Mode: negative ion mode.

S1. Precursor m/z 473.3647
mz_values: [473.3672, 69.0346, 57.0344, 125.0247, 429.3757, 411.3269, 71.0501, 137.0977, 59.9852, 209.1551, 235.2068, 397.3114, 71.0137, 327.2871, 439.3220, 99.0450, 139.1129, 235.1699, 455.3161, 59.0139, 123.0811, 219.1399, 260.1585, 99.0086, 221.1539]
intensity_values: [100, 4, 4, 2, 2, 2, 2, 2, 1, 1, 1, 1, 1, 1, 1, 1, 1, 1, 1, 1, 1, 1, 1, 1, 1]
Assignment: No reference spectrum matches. Ranked ion formulas (unconfirmed): C30H49O4- (score 0.66, explains 88%). Precursor loses CO2 to 429.3757. Small ions: 125.0247 C6H5O3-, 69.0346 C4H5O-, 57.0344 C3H5O-. CE 27.5.

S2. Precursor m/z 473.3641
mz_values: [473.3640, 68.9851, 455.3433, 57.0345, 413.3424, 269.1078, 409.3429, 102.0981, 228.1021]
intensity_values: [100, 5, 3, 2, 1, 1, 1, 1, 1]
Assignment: Composition C30H49O4-; not identified further. CE 27.5.

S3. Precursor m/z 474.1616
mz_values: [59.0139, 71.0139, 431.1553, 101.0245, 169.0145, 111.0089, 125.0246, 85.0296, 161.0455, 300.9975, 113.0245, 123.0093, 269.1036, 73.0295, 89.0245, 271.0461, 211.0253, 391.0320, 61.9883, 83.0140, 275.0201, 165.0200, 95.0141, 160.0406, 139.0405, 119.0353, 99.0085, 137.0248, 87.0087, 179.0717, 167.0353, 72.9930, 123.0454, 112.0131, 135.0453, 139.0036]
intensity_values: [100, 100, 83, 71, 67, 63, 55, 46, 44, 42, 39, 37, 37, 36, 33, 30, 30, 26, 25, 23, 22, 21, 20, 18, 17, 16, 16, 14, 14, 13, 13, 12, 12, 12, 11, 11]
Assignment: Best ion formula, uncertain: C20H28NO12-. CE 27.5.

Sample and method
Organism listed for the study: Callistemon rigidus
Instrument: Q Exactive
Dataset: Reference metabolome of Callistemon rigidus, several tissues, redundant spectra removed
